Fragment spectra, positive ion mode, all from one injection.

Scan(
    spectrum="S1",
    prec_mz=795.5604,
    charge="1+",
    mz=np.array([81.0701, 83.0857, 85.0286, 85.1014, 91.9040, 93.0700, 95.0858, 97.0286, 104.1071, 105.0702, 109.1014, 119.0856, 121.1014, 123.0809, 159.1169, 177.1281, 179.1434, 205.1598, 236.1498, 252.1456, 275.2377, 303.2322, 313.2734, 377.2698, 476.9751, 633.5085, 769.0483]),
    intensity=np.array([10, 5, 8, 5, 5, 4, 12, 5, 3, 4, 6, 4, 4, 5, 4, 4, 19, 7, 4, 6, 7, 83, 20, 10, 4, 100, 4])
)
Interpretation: Losses from the precursor: C6H10O5 to 633.5085. Fragments with one fitting formula: 123.0809 C8H11O+, 109.1014 C8H13+, 95.0858 C7H11+, 85.0286 C4H5O2+, 83.0857 C6H11+, 81.0701 C6H9+. RT = 656 s

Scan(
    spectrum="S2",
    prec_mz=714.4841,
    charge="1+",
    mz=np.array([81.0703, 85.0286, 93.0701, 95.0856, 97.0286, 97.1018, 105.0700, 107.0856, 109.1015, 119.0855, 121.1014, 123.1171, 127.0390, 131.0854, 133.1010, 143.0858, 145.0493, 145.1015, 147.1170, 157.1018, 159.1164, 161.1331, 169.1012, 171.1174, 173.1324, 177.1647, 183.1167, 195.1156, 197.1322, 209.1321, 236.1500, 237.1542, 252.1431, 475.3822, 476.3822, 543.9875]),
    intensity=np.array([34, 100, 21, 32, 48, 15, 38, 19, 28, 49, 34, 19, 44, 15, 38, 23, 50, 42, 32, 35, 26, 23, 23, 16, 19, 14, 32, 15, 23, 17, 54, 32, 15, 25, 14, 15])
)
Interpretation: Tentative formulas, best first: C35H74NO9P2+, score 0.15. Fragments with one fitting formula: 173.1324 C13H17+, 171.1174 C13H15+, 169.1012 C13H13+, 161.1331 C12H17+, 159.1164 C12H15+, 157.1018 C12H13+, 147.1170 C11H15+, 145.1015 C11H13+, 143.0858 C11H11+, 133.1010 C10H13+, 131.0854 C10H11+, 123.1171 C9H15+, 121.1014 C9H13+, 119.0855 C9H11+, 109.1015 C8H13+, 107.0856 C8H11+, 105.0700 C8H9+, 97.1018 C7H13+, 97.0286 C5H5O2+, 95.0856 C7H11+, 93.0701 C7H9+, 85.0286 C4H5O2+, 81.0703 C6H9+. RT = 662 s

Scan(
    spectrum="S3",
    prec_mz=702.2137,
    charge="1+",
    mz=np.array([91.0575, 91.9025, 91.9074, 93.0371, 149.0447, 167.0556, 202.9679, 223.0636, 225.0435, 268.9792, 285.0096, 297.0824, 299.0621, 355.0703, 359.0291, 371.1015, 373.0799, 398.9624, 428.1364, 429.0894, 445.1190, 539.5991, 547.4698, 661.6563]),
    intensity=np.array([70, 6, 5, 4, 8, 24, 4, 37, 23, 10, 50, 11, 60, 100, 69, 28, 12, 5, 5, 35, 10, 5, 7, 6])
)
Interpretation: Likely siloxane background ion. Confidence 0.95. RT = 651 s

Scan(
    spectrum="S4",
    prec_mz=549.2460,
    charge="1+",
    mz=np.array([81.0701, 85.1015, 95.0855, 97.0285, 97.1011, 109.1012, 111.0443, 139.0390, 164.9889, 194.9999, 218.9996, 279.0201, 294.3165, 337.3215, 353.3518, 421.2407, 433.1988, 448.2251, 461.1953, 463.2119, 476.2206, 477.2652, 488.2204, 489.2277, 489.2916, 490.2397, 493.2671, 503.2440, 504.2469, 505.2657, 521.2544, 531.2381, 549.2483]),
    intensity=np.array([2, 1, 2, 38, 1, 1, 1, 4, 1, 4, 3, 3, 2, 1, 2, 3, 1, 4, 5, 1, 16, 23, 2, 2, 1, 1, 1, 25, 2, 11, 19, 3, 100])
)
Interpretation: Fragments with one fitting formula: 139.0390 C7H7O3+, 97.0285 C5H5O2+. RT = 630 s

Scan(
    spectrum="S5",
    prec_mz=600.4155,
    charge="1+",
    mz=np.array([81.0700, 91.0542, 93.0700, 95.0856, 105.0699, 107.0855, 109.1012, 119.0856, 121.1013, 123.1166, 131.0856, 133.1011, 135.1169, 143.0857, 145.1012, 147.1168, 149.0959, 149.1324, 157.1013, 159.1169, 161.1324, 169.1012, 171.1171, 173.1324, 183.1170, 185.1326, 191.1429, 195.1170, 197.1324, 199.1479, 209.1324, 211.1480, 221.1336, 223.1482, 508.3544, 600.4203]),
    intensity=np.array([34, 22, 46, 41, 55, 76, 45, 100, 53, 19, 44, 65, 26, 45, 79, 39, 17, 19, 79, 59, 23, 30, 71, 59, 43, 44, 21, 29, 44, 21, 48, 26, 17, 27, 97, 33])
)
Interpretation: Ion formula probably C40H55O4+. What was isolated is the M+1 isotope of that ion. Confidence 0.77. RT = 628 s

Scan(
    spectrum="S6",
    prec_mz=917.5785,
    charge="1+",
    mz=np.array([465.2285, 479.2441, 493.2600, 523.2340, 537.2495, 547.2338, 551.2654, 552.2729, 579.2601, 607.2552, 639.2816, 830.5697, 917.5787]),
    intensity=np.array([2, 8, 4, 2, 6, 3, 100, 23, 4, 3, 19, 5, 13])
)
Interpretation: Ion formula probably C56H77N4O7+. Confidence 0.68. RT = 648 s.
Ranked candidates for C56H76N4O7 [M+H]+: C=Cc1c(C)c2cc3nc(c4c5nc(cc6[nH]c(cc1[nH]2)c(C)c6CC)C(C)=C5C(=O)OC4(OC)C(=O)OC)C(CCC(=O)OCC=C(C)CCCC(C)CCCC(C)CCCC(C)C)C3C 9%; C=Cc1c2[nH]c(c1C)C=C1N=C(C(=C(O)C(=O)OC)C3=NC(=CC4=NC(=C2)C(C)=C4CC)C(C)=C3C(=O)OC)C(CCC(=O)OCC=C(C)CCCC(C)CCCC(C)CCCC(C)C)C1C 6%; something else 85%
Fragment ions: 537.2495 C32H33N4O4+; 551.2654 C33H35N4O4+; 639.2816 C36H39N4O7+; 917.5787 C56H77N4O7+ precursor

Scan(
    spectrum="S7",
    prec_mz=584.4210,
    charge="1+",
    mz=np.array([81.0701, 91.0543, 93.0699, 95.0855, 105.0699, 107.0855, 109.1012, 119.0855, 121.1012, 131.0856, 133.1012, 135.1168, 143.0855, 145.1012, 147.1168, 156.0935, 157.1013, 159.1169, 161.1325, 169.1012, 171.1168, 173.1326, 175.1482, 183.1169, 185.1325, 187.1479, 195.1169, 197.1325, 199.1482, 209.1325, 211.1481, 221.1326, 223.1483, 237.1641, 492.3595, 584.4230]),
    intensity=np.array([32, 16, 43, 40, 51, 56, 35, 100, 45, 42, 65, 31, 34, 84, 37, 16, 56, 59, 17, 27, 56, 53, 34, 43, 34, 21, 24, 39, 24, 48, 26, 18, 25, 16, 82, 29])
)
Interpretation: Tentative formulas, best first: C38H54N3O2+, score 0.17. Fragments with one fitting formula: 173.1326 C13H17+, 171.1168 C13H15+, 169.1012 C13H13+, 161.1325 C12H17+, 159.1169 C12H15+, 157.1013 C12H13+, 147.1168 C11H15+, 145.1012 C11H13+, 143.0855 C11H11+, 135.1168 C10H15+, 133.1012 C10H13+, 131.0856 C10H11+, 121.1012 C9H13+, 119.0855 C9H11+, 109.1012 C8H13+, 107.0855 C8H11+, 105.0699 C8H9+, 95.0855 C7H11+, 93.0699 C7H9+, 91.0543 C7H7+, 81.0701 C6H9+. Often a marker: 91.0543 (benzyl or tropylium); isomers are possible. RT = 634 s

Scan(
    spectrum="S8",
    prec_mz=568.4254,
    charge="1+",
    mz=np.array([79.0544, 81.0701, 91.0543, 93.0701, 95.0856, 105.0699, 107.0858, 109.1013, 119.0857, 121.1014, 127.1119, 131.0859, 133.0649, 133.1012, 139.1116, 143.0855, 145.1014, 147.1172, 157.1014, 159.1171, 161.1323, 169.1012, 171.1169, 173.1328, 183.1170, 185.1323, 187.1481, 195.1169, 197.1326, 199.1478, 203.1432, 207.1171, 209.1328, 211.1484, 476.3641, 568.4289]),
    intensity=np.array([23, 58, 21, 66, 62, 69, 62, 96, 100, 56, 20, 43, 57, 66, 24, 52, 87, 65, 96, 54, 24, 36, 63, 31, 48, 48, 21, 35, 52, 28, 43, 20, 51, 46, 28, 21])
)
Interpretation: Ion formula probably C40H55O2+. What was isolated is the M+1 isotope of that ion. Confidence 0.73. RT = 658 s

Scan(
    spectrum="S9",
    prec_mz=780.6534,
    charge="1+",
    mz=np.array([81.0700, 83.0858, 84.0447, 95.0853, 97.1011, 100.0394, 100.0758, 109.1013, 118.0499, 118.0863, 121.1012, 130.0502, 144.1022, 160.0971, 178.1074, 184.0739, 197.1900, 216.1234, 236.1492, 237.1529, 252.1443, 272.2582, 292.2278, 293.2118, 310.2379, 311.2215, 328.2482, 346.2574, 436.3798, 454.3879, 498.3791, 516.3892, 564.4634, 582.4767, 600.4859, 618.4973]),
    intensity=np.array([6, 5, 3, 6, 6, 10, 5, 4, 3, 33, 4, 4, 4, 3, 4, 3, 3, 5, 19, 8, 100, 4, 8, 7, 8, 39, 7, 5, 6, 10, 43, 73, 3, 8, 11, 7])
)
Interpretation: Fragments with one fitting formula: 118.0863 C5H12NO2+, 100.0758 C5H10NO+, 100.0394 C4H6NO2+, 97.1011 C7H13+, 95.0853 C7H11+, 83.0858 C6H11+, 81.0700 C6H9+. RT = 634 s

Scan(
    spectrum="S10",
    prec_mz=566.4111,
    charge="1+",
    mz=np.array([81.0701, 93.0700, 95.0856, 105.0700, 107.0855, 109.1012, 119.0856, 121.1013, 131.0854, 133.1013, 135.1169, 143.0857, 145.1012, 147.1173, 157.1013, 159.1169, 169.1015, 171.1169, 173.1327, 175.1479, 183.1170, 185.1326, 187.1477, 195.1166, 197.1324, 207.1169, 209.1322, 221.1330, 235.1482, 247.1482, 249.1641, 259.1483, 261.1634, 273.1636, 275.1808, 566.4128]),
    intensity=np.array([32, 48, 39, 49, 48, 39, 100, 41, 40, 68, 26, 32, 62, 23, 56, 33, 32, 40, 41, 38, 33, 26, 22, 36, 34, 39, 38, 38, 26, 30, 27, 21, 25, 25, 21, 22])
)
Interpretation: Likely Canthaxanthin (Euglenanone), CC(C=CC=C(C)C=CC1=C(C)C(=O)CCC1(C)C)=CC=CC=C(C)C=CC=C(C)C=CC1=C(C)C(=O)CCC1(C)C or a close isomer (C40H52O2, [M+H]+). What was isolated is the M+1 isotope of that ion. Confidence 0.76. RT = 643 s

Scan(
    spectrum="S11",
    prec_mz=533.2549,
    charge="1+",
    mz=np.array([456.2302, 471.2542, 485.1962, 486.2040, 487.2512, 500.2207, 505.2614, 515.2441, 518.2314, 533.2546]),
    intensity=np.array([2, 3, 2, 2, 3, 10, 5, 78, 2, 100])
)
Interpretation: C33H33N4O3+; most likely C33H32N4O3 as [M+H]+. No structure assigned. Likely class: Tetrapyrroles and derivatives. Confidence 0.81. RT = 628 s.
Fragment ions: 471.2542 C32H31N4+ (loss of CH2O3); 487.2512 C32H31N4O+ (loss of CH2O2); 500.2207 C32H28N4O2+•; 505.2614 C32H33N4O2+ (loss of CO); 515.2441 C33H31N4O2+ (loss of H2O); 533.2546 C33H33N4O3+ precursor

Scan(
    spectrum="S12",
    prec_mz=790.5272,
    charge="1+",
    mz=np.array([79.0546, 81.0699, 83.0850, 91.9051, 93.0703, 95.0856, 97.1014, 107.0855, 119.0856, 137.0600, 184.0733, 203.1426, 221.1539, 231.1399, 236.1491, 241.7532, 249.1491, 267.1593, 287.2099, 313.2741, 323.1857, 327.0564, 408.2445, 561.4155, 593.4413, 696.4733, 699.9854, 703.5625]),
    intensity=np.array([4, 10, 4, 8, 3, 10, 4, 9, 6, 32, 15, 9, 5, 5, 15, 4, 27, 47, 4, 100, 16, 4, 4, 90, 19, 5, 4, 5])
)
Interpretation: Fragments with one fitting formula: 119.0856 C9H11+, 107.0855 C8H11+, 95.0856 C7H11+, 81.0699 C6H9+. RT = 631 s

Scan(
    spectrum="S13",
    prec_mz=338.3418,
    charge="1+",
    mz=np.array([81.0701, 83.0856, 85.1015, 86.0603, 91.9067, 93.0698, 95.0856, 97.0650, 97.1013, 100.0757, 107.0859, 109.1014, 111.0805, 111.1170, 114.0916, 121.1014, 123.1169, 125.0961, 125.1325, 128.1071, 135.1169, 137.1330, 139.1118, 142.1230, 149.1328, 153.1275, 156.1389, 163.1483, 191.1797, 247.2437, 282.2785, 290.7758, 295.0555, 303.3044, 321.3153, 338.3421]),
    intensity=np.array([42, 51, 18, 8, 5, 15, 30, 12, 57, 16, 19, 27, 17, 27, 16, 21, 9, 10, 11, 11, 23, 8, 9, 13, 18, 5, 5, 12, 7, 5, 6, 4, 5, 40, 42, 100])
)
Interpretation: C22H44NO+; most likely C22H43NO as [M+H]+. No structure assigned. Likely class: Fatty Acyls. Confidence 0.97. RT = 657 s.
Fragment ions: 81.0701 C6H9+; 83.0856 C6H11+; 85.1015 C6H13+; 86.0603 C4H8NO+; 93.0698 C7H9+; 95.0856 C7H11+; 97.0650 C6H9O+; 97.1013 C7H13+; 100.0757 C5H10NO+; 107.0859 C8H11+; 109.1014 C8H13+; 111.0805 C7H11O+; 111.1170 C8H15+; 114.0916 C6H12NO+; 121.1014 C9H13+; 123.1169 C9H15+; 125.0961 C8H13O+; 125.1325 C9H17+; 128.1071 C7H14NO+; 135.1169 C10H15+; 137.1330 C10H17+; 139.1118 C9H15O+; 142.1230 C8H16NO+; 149.1328 C11H17+; 153.1275 C10H17O+; 156.1389 C9H18NO+; 163.1483 C12H19+; 282.2785 C18H36NO+ (loss of C4H8); 303.3044 C22H39+ (loss of H2O + NH3); 321.3153 C22H41O+ (loss of NH3); 338.3421 C22H44NO+ precursor

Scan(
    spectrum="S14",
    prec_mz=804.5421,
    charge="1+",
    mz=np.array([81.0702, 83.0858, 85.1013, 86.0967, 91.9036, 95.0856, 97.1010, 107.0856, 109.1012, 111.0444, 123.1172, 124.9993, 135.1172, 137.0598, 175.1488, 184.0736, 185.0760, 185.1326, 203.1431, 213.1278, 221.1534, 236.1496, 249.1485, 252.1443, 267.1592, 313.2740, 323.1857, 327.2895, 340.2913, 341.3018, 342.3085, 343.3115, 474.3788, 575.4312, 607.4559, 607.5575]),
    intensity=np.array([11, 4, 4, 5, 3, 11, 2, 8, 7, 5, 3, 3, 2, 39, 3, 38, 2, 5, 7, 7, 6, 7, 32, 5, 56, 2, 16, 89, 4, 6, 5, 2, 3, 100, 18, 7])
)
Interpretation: Fragments with one fitting formula: 109.1012 C8H13+, 107.0856 C8H11+, 95.0856 C7H11+, 86.0967 C5H12N+, 81.0702 C6H9+. RT = 635 s

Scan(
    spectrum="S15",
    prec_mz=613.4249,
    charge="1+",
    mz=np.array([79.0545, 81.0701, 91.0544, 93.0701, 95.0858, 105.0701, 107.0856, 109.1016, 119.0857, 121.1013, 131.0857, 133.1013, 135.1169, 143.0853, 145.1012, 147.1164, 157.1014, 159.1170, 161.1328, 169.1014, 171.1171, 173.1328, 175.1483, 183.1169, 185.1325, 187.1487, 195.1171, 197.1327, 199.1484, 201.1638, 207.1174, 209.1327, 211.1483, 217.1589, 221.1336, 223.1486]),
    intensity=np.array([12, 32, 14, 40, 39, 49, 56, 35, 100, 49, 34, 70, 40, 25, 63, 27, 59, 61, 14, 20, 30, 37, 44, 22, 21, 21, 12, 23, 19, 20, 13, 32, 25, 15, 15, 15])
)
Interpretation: Ion formula probably C41H57O4+. Confidence 0.72. RT = 648 s.
Fragment ions: 79.0545 C6H7+; 81.0701 C6H9+; 91.0544 C7H7+; 93.0701 C7H9+; 95.0858 C7H11+; 105.0701 C8H9+; 107.0856 C8H11+; 109.1016 C8H13+; 119.0857 C9H11+; 121.1013 C9H13+; 131.0857 C10H11+; 133.1013 C10H13+; 135.1169 C10H15+; 143.0853 C11H11+; 145.1012 C11H13+; 147.1164 C11H15+; 157.1014 C12H13+; 159.1170 C12H15+; 161.1328 C12H17+; 169.1014 C13H13+; 171.1171 C13H15+; 173.1328 C13H17+; 175.1483 C13H19+; 183.1169 C14H15+; 185.1325 C14H17+; 187.1487 C14H19+; 195.1171 C15H15+; 197.1327 C15H17+; 199.1484 C15H19+; 201.1638 C15H21+; 207.1174 C16H15+; 209.1327 C16H17+; 211.1483 C16H19+; 217.1589 C15H21O+; 221.1336 C17H17+; 223.1486 C17H19+

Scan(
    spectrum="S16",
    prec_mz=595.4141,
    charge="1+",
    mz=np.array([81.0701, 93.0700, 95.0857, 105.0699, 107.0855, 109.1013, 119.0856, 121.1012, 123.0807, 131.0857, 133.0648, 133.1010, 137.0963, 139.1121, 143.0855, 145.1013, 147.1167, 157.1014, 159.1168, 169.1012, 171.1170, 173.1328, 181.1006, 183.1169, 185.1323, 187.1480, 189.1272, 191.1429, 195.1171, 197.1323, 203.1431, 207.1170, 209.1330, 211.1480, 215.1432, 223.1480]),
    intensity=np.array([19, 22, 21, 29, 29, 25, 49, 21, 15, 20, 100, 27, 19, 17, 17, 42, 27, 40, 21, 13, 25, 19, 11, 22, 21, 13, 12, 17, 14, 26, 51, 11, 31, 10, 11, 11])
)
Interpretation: Ion formula probably C41H55O3+. Confidence 0.58. RT = 659 s.
Fragment ions: 81.0701 C6H9+; 93.0700 C7H9+; 95.0857 C7H11+; 105.0699 C8H9+; 107.0855 C8H11+; 109.1013 C8H13+; 119.0856 C9H11+; 121.1012 C9H13+; 123.0807 C8H11O+; 131.0857 C10H11+; 133.0648 C9H9O+; 133.1010 C10H13+; 137.0963 C9H13O+; 139.1121 C9H15O+; 143.0855 C11H11+; 145.1013 C11H13+; 147.1167 C11H15+; 157.1014 C12H13+; 159.1168 C12H15+; 169.1012 C13H13+; 171.1170 C13H15+; 173.1328 C13H17+; 181.1006 C14H13+; 183.1169 C14H15+; 185.1323 C14H17+; 187.1480 C14H19+; 189.1272 C13H17O+; 191.1429 C13H19O+; 195.1171 C15H15+; 197.1323 C15H17+; 203.1431 C14H19O+; 207.1170 C16H15+; 209.1330 C16H17+; 211.1480 C16H19+; 215.1432 C15H19O+; 223.1480 C17H19+

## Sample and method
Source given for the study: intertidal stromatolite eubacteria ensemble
MS platform: Q Exactive
Preparation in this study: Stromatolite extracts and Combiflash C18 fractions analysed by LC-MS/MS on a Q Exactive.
Setting: intertidal pool
Material: stromatolite
Flag: 10
Project: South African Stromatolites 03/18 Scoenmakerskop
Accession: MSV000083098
